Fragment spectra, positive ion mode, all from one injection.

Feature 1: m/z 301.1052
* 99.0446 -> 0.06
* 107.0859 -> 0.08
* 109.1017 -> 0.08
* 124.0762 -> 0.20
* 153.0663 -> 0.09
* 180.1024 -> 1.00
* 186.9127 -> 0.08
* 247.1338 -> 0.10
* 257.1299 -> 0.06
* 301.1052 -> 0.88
Ion formula C15H18NaO5+; adduct and structure open. This ion alone may not settle the call. Some main peaks are unassigned, so the spectrum may be mixed. Observed at 3.5 min.

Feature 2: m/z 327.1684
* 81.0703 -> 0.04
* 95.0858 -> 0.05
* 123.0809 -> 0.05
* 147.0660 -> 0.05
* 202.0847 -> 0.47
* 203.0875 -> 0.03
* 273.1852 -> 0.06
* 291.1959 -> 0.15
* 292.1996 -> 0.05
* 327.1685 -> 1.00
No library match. Formula: undetermined. Fragments with one fitting formula: 147.0660 C6H11O4+, 123.0809 C8H11O+, 95.0858 C7H11+, 81.0703 C6H9+. Observed at 3.5 min.

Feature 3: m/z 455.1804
* 81.0701 -> 0.09 = C6H9+
* 95.0858 -> 0.09 = C7H11+
* 107.0857 -> 0.13 = C8H11+
* 110.0717 -> 0.14
* 123.1174 -> 0.12 = C9H15+
* 180.1024 -> 0.21 = C10H14NO2+
* 202.0846 -> 0.14 = C10H13NNaO2+
* 311.1378 -> 0.11 = C16H20N2NaO3+
* 327.1685 -> 0.17 = C17H24N2NaO3+
* 455.1799 -> 1.00 = C22H28N2NaO7+ precursor
C22H28N2NaO7+; most likely C22H28N2O7 as [M+Na]+. No structure assigned. A better scan would help confirm this. Observed at 3.6 min.

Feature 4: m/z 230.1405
* 81.0702 -> 0.05 = C6H9+
* 105.0701 -> 0.05 = C8H9+
* 119.0859 -> 0.05 = C9H11+
* 121.1014 -> 0.05 = C9H13+
* 124.0874 -> 0.07 = C6H10N3+
* 147.1173 -> 0.25
* 148.1206 -> 0.06
* 157.1015 -> 0.05
* 165.1277 -> 0.09
* 230.1403 -> 1.00 = C12H16N5+ precursor
C12H16N5+; most likely C12H15N5 as [M+H]+. No structure assigned. A better scan would help confirm this. Observed at 3.6 min.
Chance of each structure for C12H15N5 [M+H]+: Cc1cc(C)nc(Nc2nc(C)cc(C)n2)n1 (0.39); Cc1cc(Nc2cc(C)nc(C)n2)nc(C)n1 (0.05); Cc1cc(Nc2nc(C)cc(C)n2)nc(C)n1 (in silico) (0.04); none of these (0.52)

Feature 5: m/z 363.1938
* 90.9768 -> 0.42
* 95.0858 -> 0.15 = C7H11+
* 133.1017 -> 0.45 = C10H13+
* 158.9644 -> 0.27
* 178.0870 -> 0.44 = C10H12NO2+
* 180.1025 -> 0.22 = C10H14NO2+
* 220.0973 -> 1.00 = C12H14NO3+
* 221.1011 -> 0.21
* 238.1079 -> 0.96 = C12H16NO4+
* 239.1110 -> 0.15
Tentative composition C19H27N2O5+. A better scan would help confirm this. Observed at 3.6 min.

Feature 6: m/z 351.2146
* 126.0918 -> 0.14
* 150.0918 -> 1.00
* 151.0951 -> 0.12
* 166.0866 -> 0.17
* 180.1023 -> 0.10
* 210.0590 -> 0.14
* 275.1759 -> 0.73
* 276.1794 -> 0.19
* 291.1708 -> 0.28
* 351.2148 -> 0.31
Tentative composition C18H32NaO5+. This spectrum alone may not be enough to confirm it. Some main peaks are unassigned, so the spectrum may be mixed. Observed at 3.5 min.

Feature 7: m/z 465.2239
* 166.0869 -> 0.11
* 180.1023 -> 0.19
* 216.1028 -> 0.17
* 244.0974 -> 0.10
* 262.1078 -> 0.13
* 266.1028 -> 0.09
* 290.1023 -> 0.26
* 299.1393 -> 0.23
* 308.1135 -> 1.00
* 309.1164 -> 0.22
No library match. Tentative formulas, best first: C23H33N2O8+ (score 0.52, explains 90%). Under C23H33N2O8+: peaks explained: 308.1135 C15H18NO6+, 299.1393 C17H19N2O3+, 290.1023 C15H16NO5+, 266.1028 C13H16NO5+, 262.1078 C14H16NO4+, 244.0974 C14H14NO3+, 216.1028 C13H14NO2+, 180.1023 C10H14NO2+, 166.0869 C9H12NO2+. Observed at 3.5 min.

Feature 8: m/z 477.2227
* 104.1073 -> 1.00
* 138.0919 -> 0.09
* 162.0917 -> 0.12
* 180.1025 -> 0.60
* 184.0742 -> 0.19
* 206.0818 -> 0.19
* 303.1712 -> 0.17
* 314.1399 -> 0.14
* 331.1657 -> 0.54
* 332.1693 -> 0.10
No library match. Formula: undetermined. Mass differences fit C6H10O4 to 331.1657. Fragments with one fitting formula: 138.0919 C8H12NO+, 104.1073 C5H14NO+. Often a marker: 104.1073 (choline); isomers are possible. Observed at 3.6 min.

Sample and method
Species: Homo sapiens
Acquired on: Q Exactive
Method: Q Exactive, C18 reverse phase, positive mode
Material form: aqueous
Material: feces
Treatment: omnivore diet
Extract: methanol-water (1:1)
Data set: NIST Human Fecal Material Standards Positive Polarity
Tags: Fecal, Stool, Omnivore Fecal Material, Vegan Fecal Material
